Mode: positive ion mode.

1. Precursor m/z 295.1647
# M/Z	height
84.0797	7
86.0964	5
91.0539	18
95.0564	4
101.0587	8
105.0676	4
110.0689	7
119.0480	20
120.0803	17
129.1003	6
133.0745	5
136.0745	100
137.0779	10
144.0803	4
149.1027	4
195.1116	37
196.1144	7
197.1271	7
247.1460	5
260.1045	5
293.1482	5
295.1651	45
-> Likely H-Tyr-Leu-OH, CC(C)CC(NC(=O)C(N)Cc1ccc(O)cc1)C(=O)O or a close isomer (C15H22N2O4, [M+H]+). Likely class: Carboxylic acids and derivatives. Estimated probability 0.88. Retention time: 1.9 min.
Peak formulas, by exact mass: 295.1651 C15H23N2O4+ (precursor); 197.1271 C10H17N2O2+; 195.1116 C10H15N2O2+; 144.0803 C10H10N+; 136.0745 C8H10NO+; 133.0745 C8H9N2+; 129.1003 C6H13N2O+; 119.0480 C8H7O+; 101.0587 C5H9O2+; 91.0539 C7H7+; 86.0964 C5H12N+; 84.0797 C5H10N+

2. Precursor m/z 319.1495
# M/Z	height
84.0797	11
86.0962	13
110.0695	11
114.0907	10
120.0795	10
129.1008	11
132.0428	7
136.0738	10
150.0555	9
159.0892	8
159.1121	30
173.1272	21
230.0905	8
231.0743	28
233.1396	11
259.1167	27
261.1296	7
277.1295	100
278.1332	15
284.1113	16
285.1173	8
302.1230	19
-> Tentative composition C14H19N6O3+. A better scan would help confirm this. Estimated probability 0.68. Retention time: 1.9 min.
Peak formulas, by exact mass: 302.1230 C14H16N5O3+; 284.1113 C14H14N5O2+; 259.1167 C13H15N4O2+; 231.0743 C12H11N2O3+; 230.0905 C12H12N3O2+; 159.1121 C7H15N2O2+; 159.0892 C10H11N2+; 136.0738 C8H10NO+; 132.0428 C8H6NO+; 129.1008 C6H13N2O+; 114.0907 C6H12NO+; 110.0695 C5H8N3+; 86.0962 C5H12N+; 84.0797 C5H10N+

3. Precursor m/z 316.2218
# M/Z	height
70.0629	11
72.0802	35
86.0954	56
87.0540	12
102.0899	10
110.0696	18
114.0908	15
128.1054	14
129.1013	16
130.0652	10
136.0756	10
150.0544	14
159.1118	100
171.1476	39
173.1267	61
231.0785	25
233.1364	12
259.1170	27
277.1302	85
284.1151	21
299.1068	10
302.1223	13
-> Tentative composition C15H30N3O4+. Estimated probability 0.65. Retention time: 2.0 min.
Peak formulas, by exact mass: 173.1267 C8H17N2O2+; 171.1476 C9H19N2O+; 159.1118 C7H15N2O2+; 150.0544 C8H8NO2+; 136.0756 C8H10NO+; 129.1013 C6H13N2O+; 128.1054 C7H14NO+; 114.0908 C6H12NO+; 110.0696 C5H8N3+; 102.0899 C5H12NO+; 87.0540 C3H7N2O+; 86.0954 C5H12N+; 72.0802 C4H10N+

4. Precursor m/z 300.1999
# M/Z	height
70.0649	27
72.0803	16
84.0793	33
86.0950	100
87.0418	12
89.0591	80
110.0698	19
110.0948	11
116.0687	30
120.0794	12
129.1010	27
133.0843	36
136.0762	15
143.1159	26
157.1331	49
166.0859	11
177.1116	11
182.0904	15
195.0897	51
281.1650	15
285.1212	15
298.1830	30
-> Small ions: 157.1331 C8H17N2O+, 110.0698 C5H8N3+, 89.0591 C4H9O2+, 86.0950 C5H12N+, 84.0793 C5H10N+, 72.0803 C4H10N+, 70.0649 C4H8N+. No formula scored well. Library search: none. Retention time: 2.2 min.

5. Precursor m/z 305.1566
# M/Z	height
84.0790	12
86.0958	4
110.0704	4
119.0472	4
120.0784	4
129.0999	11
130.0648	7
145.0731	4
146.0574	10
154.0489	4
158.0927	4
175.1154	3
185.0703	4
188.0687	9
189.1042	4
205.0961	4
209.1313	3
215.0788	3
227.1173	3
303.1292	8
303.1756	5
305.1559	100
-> Small ions: 154.0489 C7H8NO3+, 86.0958 C5H12N+, 84.0790 C5H10N+. No formula scored well. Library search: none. Retention time: 1.8 min.

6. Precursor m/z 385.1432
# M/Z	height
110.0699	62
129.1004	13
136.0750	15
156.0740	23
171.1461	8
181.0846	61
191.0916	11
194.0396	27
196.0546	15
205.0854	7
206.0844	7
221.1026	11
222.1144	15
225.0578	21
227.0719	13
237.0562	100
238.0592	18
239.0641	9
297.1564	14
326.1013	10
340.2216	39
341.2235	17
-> Tentative composition C17H25N2O6S+. A better scan would help confirm this. Estimated probability 0.68. Retention time: 1.6 min.
Peak formulas, by exact mass: 326.1013 C15H20NO5S+; 297.1564 C15H23NO5+•; 239.0641 C10H11N2O5+; 237.0562 C12H13O3S+; 227.0719 C11H15O3S+; 225.0578 C14H11NS+•; 222.1144 C9H20NO3S+; 221.1026 C12H15NO3+•; 205.0854 C12H13O3+; 196.0546 C10H12O2S+•; 191.0916 C11H13NO2+•; 181.0846 C10H13O3+; 136.0750 C8H10NO+; 129.1004 C6H13N2O+

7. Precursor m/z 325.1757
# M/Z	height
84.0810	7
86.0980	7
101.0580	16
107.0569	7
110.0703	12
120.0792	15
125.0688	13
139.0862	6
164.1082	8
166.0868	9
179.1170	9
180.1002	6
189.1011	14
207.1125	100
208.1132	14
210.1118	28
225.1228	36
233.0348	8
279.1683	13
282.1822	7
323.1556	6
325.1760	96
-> Losses from the precursor: CH2O2 to 279.1683. Small ions: 139.0862 C7H11N2O+, 84.0810 C5H10N+. No formula scored well. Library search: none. Retention time: 1.5 min.

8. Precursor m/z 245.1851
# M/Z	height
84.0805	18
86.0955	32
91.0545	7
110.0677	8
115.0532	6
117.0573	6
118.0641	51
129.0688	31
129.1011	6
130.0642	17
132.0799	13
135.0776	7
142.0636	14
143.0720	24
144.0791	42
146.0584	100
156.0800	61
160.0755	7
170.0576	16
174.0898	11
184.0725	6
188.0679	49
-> Tentative composition C12H25N2O3+. A better scan would help confirm this. Much of the strong signal is not assigned to this ion. Retention time: 1.5 min.

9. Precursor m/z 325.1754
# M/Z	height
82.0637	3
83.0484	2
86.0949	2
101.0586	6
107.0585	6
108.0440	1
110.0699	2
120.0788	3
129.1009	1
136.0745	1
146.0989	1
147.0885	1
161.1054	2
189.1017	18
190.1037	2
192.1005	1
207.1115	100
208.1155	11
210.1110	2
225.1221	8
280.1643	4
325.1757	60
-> Candidate ion formulas, none certain: C16H25N2O5+, score 0.53. Top candidate: [M+H]+ of C16H24N2O5. Assuming C16H25N2O5+: fragment formulas: 225.1221 C11H17N2O3+, 207.1115 C11H15N2O2+, 189.1017 C11H13N2O+, 107.0585 C6H7N2+, 101.0586 C5H9O2+. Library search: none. Retention time: 2.0 min.

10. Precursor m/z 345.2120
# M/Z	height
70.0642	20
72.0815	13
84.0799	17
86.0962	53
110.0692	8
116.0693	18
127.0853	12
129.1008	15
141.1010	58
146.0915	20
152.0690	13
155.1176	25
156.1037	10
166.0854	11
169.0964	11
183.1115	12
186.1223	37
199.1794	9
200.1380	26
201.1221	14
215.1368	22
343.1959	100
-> Likely formula C15H28N4O5 ([M+H]+, ion C15H29N4O5+). Estimated probability 0.85. Retention time: 2.1 min.
Peak formulas, by exact mass: 215.1368 C10H19N2O3+; 201.1221 C9H17N2O3+; 200.1380 C9H18N3O2+; 199.1794 C11H23N2O+; 186.1223 C8H16N3O2+; 183.1115 C9H15N2O2+; 169.0964 C8H13N2O2+; 166.0854 C9H12NO2+; 155.1176 C8H15N2O+; 152.0690 C8H10NO2+; 146.0915 C5H12N3O2+; 141.1010 C7H13N2O+; 129.1008 C6H13N2O+; 127.0853 C6H11N2O+; 116.0693 C5H10NO2+; 110.0692 C5H8N3+; 86.0962 C5H12N+; 84.0799 C5H10N+; 70.0642 C4H8N+

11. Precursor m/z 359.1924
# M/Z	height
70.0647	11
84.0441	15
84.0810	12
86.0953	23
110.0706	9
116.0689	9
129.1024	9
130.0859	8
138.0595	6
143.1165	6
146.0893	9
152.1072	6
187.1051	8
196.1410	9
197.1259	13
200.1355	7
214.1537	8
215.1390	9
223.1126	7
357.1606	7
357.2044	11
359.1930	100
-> Small ions: 130.0859 C6H12NO2+, 116.0689 C5H10NO2+, 86.0953 C5H12N+, 84.0810 C5H10N+, 84.0441 C4H6NO+, 70.0647 C4H8N+. No formula scored well. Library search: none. Retention time: 1.6 min.

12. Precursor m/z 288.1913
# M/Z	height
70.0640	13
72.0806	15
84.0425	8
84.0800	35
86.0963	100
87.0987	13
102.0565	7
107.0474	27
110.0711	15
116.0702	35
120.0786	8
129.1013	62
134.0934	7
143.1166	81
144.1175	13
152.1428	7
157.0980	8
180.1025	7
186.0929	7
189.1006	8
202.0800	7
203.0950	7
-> Likely formula C13H25N3O4 ([M+H]+, ion C13H26N3O4+). Estimated probability 0.76. Retention time: 2.0 min.
Peak formulas, by exact mass: 202.0800 C7H12N3O4+; 189.1006 C11H13N2O+; 152.1428 C10H18N+; 143.1166 C7H15N2O+; 129.1013 C6H13N2O+; 116.0702 C5H10NO2+; 110.0711 C5H8N3+; 107.0474 C7H7O+; 86.0963 C5H12N+; 84.0800 C5H10N+; 84.0425 C4H6NO+; 72.0806 C4H10N+; 70.0640 C4H8N+
Ranked candidates for C13H25N3O4 [M+H]+: Gly-Ile-Val, CCC(C)C(NC(=O)CN)C(=O)NC(C(=O)O)C(C)C: 0.21; Gly-Leu-Val, CC(C)CC(NC(=O)CN)C(=O)NC(C(=O)O)C(C)C: 0.11; Gly-Val-Leu, CC(C)CC(NC(=O)C(NC(=O)CN)C(C)C)C(=O)O: 0.09; Gly-Val-Ile, CCC(C)C(NC(=O)C(NC(=O)CN)C(C)C)C(=O)O: 0.05; none of these: 0.54

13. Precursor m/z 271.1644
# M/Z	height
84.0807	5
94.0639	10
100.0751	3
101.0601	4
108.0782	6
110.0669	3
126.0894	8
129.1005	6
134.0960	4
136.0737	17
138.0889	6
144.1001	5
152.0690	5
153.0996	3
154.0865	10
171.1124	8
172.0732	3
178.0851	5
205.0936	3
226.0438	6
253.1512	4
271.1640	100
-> Likely formula C13H22N2O4 ([M+H]+, ion C13H23N2O4+). Estimated probability 0.74. Retention time: 2.1 min.
Peak formulas, by exact mass: 271.1640 C13H23N2O4+ (precursor); 253.1512 C13H21N2O3+; 178.0851 C10H12NO2+; 172.0732 C11H10NO+; 171.1124 C8H15N2O2+; 152.0690 C8H10NO2+; 144.1001 C7H14NO2+; 136.0737 C8H10NO+; 134.0960 C9H12N+; 129.1005 C6H13N2O+; 126.0894 C7H12NO+; 100.0751 C5H10NO+; 94.0639 C6H8N+; 84.0807 C5H10N+
Ranked candidates for C13H22N2O4 [M+H]+: O=C(O)CCCCN=CCC=NCCCCC(=O)O (in silico): 0.10; none of these: 0.90

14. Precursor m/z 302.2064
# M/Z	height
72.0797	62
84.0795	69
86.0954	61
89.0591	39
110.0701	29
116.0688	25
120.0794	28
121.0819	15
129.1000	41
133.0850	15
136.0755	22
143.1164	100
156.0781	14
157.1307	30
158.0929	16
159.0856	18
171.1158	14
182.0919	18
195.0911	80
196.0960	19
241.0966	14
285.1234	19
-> Likely formula C14H27N3O4 ([M+H]+, ion C14H28N3O4+). A better scan would help confirm this. Estimated probability 0.85. Retention time: 2.3 min.
Peak formulas, by exact mass: 182.0919 C10H14O3+•; 171.1158 C13H15+; 143.1164 C7H15N2O+; 136.0755 C8H10NO+; 129.1000 C6H13N2O+; 116.0688 C5H10NO2+; 110.0701 C5H8N3+; 86.0954 C5H12N+; 84.0795 C5H10N+; 72.0797 C4H10N+
Ranked candidates for C14H27N3O4 [M+H]+: Ala-Leu-Val, CC(C)CC(NC(=O)C(C)N)C(=O)NC(C(=O)O)C(C)C: 0.10; Ala-Ile-Val, CCC(C)C(NC(=O)C(C)N)C(=O)NC(C(=O)O)C(C)C: 0.09; none of these: 0.81

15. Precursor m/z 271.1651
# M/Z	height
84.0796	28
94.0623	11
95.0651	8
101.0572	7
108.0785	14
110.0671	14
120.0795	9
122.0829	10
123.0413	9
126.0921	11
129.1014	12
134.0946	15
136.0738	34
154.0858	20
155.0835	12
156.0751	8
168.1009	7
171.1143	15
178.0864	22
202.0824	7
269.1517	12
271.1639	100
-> Tentative composition C13H23N2O4+. A better scan would help confirm this. Retention time: 1.5 min.

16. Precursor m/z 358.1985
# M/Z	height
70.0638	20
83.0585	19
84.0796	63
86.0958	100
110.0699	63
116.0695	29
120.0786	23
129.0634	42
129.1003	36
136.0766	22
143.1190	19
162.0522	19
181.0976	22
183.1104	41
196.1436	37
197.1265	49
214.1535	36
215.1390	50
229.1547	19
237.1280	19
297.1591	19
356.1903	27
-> Tentative composition C16H28N3O6+. The call may need more than this one scan. Estimated probability 0.64. Retention time: 1.7 min.
Peak formulas, by exact mass: 229.1547 C14H19N3+•; 215.1390 C13H17N3+•; 214.1535 C10H20N3O2+; 197.1265 C10H17N2O2+; 196.1436 C10H18N3O+; 183.1104 C9H15N2O2+; 129.1003 C6H13N2O+; 116.0695 C5H10NO2+; 110.0699 C5H8N3+; 86.0958 C5H12N+; 84.0796 C5H10N+; 83.0585 C4H7N2+; 70.0638 C4H8N+
Ranked candidates for C16H27N3O6 [M+H]+: Ile-Glu-Pro, CCC(C)C(N)C(=O)NC(CCC(=O)O)C(=O)N1CCCC1C(=O)O: 0.14; Leu-Glu-Pro, CC(C)CC(N)C(=O)NC(CCC(=O)O)C(=O)N1CCCC1C(=O)O: 0.04; none of these: 0.82

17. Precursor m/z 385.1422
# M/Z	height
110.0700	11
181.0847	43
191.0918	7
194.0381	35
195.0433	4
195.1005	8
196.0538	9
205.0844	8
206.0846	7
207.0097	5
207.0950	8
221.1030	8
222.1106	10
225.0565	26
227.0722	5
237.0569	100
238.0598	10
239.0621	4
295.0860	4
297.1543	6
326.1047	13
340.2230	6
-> Likely formula C17H24N2O6S ([M+H]+, ion C17H25N2O6S+). Estimated probability 0.70. Retention time: 2.1 min.
Peak formulas, by exact mass: 326.1047 C15H20NO5S+; 295.0860 C17H15N2OS+; 237.0569 C12H13O3S+; 227.0722 C11H15O3S+; 225.0565 C11H13O3S+; 222.1106 C12H16NO3+; 207.0950 C7H15N2O5+; 207.0097 C10H7O3S+; 205.0844 C12H13O3+; 195.1005 C11H15O3+; 194.0381 C10H10O2S+•; 181.0847 C10H13O3+

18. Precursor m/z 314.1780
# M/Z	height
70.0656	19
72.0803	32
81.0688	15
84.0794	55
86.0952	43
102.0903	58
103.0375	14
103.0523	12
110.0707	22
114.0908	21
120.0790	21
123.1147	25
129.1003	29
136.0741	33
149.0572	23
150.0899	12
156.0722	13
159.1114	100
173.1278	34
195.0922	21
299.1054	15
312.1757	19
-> Small ions: 114.0908 C6H12NO+, 103.0375 C4H7O3+, 86.0952 C5H12N+, 84.0794 C5H10N+, 81.0688 C6H9+, 72.0803 C4H10N+, 70.0656 C4H8N+. No formula scored well. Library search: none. Retention time: 2.3 min.

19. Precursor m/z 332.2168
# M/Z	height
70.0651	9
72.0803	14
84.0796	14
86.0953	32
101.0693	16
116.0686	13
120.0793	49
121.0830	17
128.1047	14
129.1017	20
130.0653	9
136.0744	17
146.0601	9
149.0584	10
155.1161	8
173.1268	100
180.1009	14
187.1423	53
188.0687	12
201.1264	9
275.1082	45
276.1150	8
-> Likely formula C15H29N3O5 ([M+H]+, ion C15H30N3O5+). Estimated probability 0.94. Retention time: 2.2 min.
Peak formulas, by exact mass: 201.1264 C14H17O+; 187.1423 C9H19N2O2+; 180.1009 C10H14NO2+; 173.1268 C8H17N2O2+; 155.1161 C8H15N2O+; 149.0584 C9H9O2+; 136.0744 C8H10NO+; 129.1017 C6H13N2O+; 128.1047 C7H14NO+; 116.0686 C5H10NO2+; 101.0693 C4H9N2O+; 86.0953 C5H12N+; 84.0796 C5H10N+; 72.0803 C4H10N+; 70.0651 C4H8N+
Ranked candidates for C15H29N3O5 [M+H]+: Thr-Val-Ile, CCC(C)C(NC(=O)C(NC(=O)C(N)C(C)O)C(C)C)C(=O)O: 0.19; Thr-Val-Leu, CC(C)CC(NC(=O)C(NC(=O)C(N)C(C)O)C(C)C)C(=O)O: 0.17; none of these: 0.64

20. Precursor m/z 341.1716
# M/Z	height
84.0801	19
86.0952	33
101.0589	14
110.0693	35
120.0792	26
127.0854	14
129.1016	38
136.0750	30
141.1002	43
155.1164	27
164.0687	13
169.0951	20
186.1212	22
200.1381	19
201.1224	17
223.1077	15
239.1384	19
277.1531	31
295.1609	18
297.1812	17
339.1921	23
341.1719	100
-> Losses from the precursor: CO2 to 297.1812, CH2O2 + H2O to 277.1531. Small ions: 136.0750 C8H10NO+, 129.1016 C6H13N2O+, 86.0952 C5H12N+, 84.0801 C5H10N+. Candidate ion formulas, none certain: C17H21N6O2+, score 0.13. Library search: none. Retention time: 2.3 min.

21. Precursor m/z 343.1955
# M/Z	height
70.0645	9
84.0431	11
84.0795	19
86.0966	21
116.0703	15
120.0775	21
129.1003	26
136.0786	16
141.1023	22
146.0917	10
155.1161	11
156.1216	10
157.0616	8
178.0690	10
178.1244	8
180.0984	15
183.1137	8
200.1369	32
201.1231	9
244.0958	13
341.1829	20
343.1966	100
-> Likely formula C15H26N4O5 ([M+H]+, ion C15H27N4O5+). A better scan would help confirm this. Estimated probability 0.85. Retention time: 1.8 min.
Peak formulas, by exact mass: 343.1966 C15H27N4O5+ (precursor); 201.1231 C12H15N3+•; 200.1369 C9H18N3O2+; 178.0690 C6H12NO5+; 157.0616 C9H7N3+•; 155.1161 C8H15N2O+; 146.0917 C5H12N3O2+; 129.1003 C6H13N2O+; 116.0703 C5H10NO2+; 86.0966 C5H12N+; 84.0795 C5H10N+; 84.0431 C4H6NO+; 70.0645 C4H8N+
Ranked candidates for C15H26N4O5 [M+H]+: Asn-Ile-Pro, CCC(C)C(NC(=O)C(N)CC(N)=O)C(=O)N1CCCC1C(=O)O: 0.11; Asn-Leu-Pro, CC(C)CC(NC(=O)C(N)CC(N)=O)C(=O)N1CCCC1C(=O)O: 0.03; none of these: 0.86

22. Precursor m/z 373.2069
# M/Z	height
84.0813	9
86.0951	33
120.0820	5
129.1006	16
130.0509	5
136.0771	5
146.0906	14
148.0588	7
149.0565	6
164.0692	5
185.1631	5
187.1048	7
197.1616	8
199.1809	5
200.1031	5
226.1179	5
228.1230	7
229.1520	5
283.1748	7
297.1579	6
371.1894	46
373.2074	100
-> Likely formula C16H28N4O6 ([M+H]+, ion C16H29N4O6+). A better scan would help confirm this. Estimated probability 0.76. Retention time: 1.7 min.
Peak formulas, by exact mass: 373.2074 C16H29N4O6+ (precursor); 283.1748 C13H23N4O3+; 229.1520 C11H21N2O3+; 228.1230 C14H16N2O+•; 187.1048 C8H15N2O3+; 185.1631 C10H21N2O+; 164.0692 C9H10NO2+; 149.0565 C7H7N3O+•; 148.0588 C5H10NO4+; 146.0906 C5H12N3O2+; 129.1006 C6H13N2O+; 86.0951 C5H12N+

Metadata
Organism or sample type: Homo sapiens
Mass spectrometer: maXis
Preparation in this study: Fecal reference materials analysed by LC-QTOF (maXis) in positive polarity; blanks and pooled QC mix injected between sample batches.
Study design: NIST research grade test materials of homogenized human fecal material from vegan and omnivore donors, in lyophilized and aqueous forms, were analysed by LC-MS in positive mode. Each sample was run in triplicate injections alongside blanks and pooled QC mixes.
Method: positive polarity, maXis Q-TOF
Material: homogenized human fecal material
Data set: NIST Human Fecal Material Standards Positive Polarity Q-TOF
